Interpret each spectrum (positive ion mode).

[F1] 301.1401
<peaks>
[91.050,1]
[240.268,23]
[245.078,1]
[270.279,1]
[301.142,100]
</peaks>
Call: Ion formula probably C16H22NaO4+. Observed at 9.4 min.

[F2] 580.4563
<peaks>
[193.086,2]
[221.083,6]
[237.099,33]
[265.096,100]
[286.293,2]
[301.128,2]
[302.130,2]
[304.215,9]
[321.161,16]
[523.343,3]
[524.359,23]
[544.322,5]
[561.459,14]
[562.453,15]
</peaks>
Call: Ion formula probably C34H62NO6+. This scan alone may not settle the call. Observed at 10.1 min.

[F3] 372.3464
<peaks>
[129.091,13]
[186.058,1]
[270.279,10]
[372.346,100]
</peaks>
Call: Ion formula probably C22H46NO3+. Observed at 10.5 min.
Assigned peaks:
372.346 C22H46NO3+ (precursor)
270.279 C17H36NO+
129.091 C7H13O2+

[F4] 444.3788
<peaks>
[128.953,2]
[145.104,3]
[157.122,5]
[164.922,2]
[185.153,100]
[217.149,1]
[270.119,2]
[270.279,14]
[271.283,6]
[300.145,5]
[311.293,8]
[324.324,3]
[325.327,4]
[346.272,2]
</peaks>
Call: Ranked ion formulas (unconfirmed): C24H50N3O4+ (score 0.37, explains 50%). Observed at 10.2 min.

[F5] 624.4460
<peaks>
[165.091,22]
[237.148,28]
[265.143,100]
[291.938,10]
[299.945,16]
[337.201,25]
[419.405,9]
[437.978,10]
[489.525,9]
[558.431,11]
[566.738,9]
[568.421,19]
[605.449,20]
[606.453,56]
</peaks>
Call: Ion formula probably C35H62NO8+. This scan alone may not settle the call. Observed at 9.8 min.
Assigned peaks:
568.421 C32H58NO7+ (loss of C3H4O)
337.201 C19H29O5+
265.143 C15H21O4+
237.148 C14H21O3+
165.091 C10H13O2+

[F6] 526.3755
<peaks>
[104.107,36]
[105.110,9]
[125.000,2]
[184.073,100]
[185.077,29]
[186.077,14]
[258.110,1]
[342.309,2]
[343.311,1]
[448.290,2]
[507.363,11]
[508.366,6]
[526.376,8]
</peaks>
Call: Ion formula probably C26H55NO7P+. The selected precursor is its M+2 isotope peak. Observed at 9.0 min.

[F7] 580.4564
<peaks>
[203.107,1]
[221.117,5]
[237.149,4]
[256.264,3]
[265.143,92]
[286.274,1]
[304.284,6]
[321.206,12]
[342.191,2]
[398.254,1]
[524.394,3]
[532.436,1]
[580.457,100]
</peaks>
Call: Ion formula probably C34H62NO6+. This scan alone may not settle the call. Observed at 9.8 min.
Assigned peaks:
580.457 C34H62NO6+ (precursor)
321.206 C19H29O4+
304.284 C17H38NO3+
265.143 C15H21O4+
237.149 C14H21O3+
221.117 C13H17O3+

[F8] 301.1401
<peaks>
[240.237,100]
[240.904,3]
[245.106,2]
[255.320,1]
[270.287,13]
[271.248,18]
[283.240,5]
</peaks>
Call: Ion formula probably C16H22NaO4+. This scan alone may not settle the call. Some main peaks are unassigned, so the spectrum may be mixed. Observed at 9.4 min.

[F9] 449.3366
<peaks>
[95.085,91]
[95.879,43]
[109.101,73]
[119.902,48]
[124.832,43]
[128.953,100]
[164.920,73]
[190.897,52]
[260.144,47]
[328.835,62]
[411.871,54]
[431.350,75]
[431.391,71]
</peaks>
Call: Ion formula probably C26H45N2O4+. This scan alone may not settle the call. Observed at 10.8 min.

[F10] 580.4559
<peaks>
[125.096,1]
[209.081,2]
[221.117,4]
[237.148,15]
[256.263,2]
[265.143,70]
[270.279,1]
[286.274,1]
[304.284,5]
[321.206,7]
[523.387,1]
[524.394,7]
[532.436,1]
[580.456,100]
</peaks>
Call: Ion formula probably C34H62NO6+. This scan alone may not settle the call. Observed at 10.0 min.
Assigned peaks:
580.456 C34H62NO6+ (precursor)
524.394 C30H54NO6+ (loss of C4H8)
321.206 C19H29O4+
304.284 C17H38NO3+
265.143 C15H21O4+
237.148 C14H21O3+
221.117 C13H17O3+

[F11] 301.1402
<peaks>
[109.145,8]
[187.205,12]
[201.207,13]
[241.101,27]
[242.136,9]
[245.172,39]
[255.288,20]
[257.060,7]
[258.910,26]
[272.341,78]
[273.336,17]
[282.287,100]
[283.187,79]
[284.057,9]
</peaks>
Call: Ion formula C16H22NaO4+; adduct and structure open. This ion alone may not settle the call. Observed at 9.6 min.

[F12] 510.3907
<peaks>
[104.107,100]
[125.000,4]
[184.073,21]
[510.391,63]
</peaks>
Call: Likely the lipid LPC O-18:0 (C26H56NO6P, [M+H]+). Observed at 9.9 min.
Assigned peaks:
510.391 C26H57NO6P+ (precursor)
184.073 C5H15NO4P+
104.107 C5H14NO+

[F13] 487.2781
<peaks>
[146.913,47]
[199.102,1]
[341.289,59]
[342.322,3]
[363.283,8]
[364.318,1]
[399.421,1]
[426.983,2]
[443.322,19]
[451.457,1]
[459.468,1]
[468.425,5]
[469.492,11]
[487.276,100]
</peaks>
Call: Ion formula probably C23H45NaO7P+. This scan alone may not settle the call. Observed at 9.1 min.

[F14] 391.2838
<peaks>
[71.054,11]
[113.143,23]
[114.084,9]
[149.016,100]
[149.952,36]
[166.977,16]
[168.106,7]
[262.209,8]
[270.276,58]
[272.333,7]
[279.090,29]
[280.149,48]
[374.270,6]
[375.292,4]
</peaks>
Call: Ion formula C24H39O4+; adduct and structure open. This scan alone may not settle the call. Some main peaks are unassigned, so the spectrum may be mixed. Observed at 10.7 min.

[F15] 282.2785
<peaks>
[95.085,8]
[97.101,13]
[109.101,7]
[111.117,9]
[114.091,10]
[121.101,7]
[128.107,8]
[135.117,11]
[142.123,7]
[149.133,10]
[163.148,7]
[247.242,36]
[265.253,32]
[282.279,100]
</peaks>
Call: Tentatively the lipid FA 18:1 amide (C18H35NO, [M+H]+). Observed at 9.7 min.
Assigned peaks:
282.279 C18H36NO+ (precursor)
265.253 C18H33O+ (loss of NH3)
247.242 C18H31+ (loss of H2O + NH3)
149.133 C11H17+
142.123 C8H16NO+
135.117 C10H15+
128.107 C7H14NO+
121.101 C9H13+
114.091 C6H12NO+
111.117 C8H15+
109.101 C8H13+
97.101 C7H13+
95.085 C7H11+

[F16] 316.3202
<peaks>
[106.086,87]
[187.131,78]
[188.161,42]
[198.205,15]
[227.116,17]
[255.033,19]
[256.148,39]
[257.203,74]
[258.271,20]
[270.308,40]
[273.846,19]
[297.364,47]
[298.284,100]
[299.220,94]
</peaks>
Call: Ion formula probably C19H42NO2+. Observed at 9.7 min.

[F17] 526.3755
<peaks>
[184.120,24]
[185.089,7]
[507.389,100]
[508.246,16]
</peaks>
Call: Ion formula probably C26H55NO7P+. The selected precursor is its M+2 isotope peak. Observed at 9.0 min.

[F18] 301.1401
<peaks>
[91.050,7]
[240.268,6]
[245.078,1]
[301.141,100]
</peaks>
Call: Ion formula probably C16H22NaO4+. This scan alone may not settle the call. Observed at 9.2 min.

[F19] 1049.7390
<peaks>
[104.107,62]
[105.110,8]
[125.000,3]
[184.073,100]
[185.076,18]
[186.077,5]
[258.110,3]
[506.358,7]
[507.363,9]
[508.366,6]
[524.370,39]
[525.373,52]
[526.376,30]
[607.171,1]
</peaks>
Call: Ion formula probably C52H109N2O14P2+. The selected precursor is its M+2 isotope peak. Observed at 9.1 min.

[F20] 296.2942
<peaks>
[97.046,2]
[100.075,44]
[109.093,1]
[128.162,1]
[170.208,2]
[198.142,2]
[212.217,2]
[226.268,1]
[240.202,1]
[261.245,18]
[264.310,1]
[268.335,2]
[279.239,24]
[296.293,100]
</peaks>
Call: Ion formula probably C19H38NO+. Observed at 10.7 min.
Assigned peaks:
296.293 C19H38NO+ (precursor)
100.075 C5H10NO+

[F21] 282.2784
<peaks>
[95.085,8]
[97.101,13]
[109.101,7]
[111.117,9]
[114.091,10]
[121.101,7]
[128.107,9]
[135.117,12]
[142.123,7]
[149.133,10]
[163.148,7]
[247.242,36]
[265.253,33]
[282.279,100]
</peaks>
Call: Tentatively the lipid FA 18:1 amide (C18H35NO, [M+H]+). Observed at 9.4 min.
Assigned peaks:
282.279 C18H36NO+ (precursor)
265.253 C18H33O+ (loss of NH3)
247.242 C18H31+ (loss of H2O + NH3)
149.133 C11H17+
142.123 C8H16NO+
135.117 C10H15+
128.107 C7H14NO+
121.101 C9H13+
114.091 C6H12NO+
111.117 C8H15+
109.101 C8H13+
97.101 C7H13+
95.085 C7H11+

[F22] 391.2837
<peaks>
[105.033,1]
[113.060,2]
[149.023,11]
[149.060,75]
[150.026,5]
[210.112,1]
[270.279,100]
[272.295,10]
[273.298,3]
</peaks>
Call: Ion formula C24H39O4+; adduct and structure open. This scan alone may not settle the call. Some main peaks are unassigned, so the spectrum may be mixed. Observed at 10.7 min.

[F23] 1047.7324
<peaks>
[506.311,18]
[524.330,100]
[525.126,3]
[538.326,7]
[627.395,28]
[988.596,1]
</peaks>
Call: Ion formula C52H109N2O14P2+; adduct and structure open. This scan alone may not settle the call. Some main peaks are unassigned, so the spectrum may be mixed. Observed at 9.0 min.

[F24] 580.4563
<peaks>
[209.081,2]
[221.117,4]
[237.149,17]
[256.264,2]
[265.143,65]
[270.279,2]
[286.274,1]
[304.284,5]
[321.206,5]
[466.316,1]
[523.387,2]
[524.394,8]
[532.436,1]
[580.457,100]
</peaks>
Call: Ion formula probably C34H62NO6+. This scan alone may not settle the call. Observed at 10.1 min.
Assigned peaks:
580.457 C34H62NO6+ (precursor)
524.394 C30H54NO6+ (loss of C4H8)
321.206 C19H29O4+
304.284 C17H38NO3+
265.143 C15H21O4+
237.149 C14H21O3+
221.117 C13H17O3+

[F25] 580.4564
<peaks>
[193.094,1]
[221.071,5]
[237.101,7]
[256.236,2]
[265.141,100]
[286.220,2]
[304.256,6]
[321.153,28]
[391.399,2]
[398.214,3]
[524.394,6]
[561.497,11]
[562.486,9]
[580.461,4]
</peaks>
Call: Ion formula probably C34H62NO6+. This scan alone may not settle the call. Observed at 9.8 min.

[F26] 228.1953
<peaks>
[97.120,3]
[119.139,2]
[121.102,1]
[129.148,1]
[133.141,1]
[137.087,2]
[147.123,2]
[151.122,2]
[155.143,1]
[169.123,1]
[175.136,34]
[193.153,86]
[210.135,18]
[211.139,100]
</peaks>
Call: Ion formula probably C13H26NO2+. This scan alone may not settle the call. Some main peaks are unassigned, so the spectrum may be mixed. Observed at 10.2 min.

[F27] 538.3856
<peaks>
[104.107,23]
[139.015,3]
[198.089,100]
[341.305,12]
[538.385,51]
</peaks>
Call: Ion C27H57NO7P+, likely [M+H]+ of C27H56NO7P; structure open. Class: Glycerophospholipids. Observed at 10.4 min.
Assigned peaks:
538.385 C27H57NO7P+ (precursor)
341.305 C21H41O3+
198.089 C6H17NO4P+
104.107 C5H14NO+
Ranked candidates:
7% CCCCCCCCCCCCCCCCOCC(COP(=O)([O-])OCCC[N+](C)(C)C)OC(C)=O as [M+H]+
4% CCCCCCCCCCCCCCCCOCC(COP(=O)(OC)OCC[N+](C)(C)C)OC(C)=O as [M]+
4% CCCCCCCCCCCCCCCCCC(=O)OCC(O)COP(=O)([O-])OCCC[N+](C)(C)C as [M+H]+
85% none of these

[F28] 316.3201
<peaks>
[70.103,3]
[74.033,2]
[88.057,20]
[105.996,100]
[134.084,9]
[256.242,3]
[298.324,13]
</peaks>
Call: Ion formula probably C19H42NO2+. Observed at 9.0 min.

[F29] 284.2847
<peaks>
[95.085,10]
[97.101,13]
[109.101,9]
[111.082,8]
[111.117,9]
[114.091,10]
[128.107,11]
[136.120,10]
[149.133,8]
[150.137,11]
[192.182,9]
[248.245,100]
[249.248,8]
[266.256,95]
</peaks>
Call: No confident match or formula. Observed at 9.5 min.

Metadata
Organism or sample type: Homo sapiens
Method: LC-MS positive mode, Orbitrap Velos, CSH column
Extract: modified Folch chloroform/methanol
Material: plasma
Title: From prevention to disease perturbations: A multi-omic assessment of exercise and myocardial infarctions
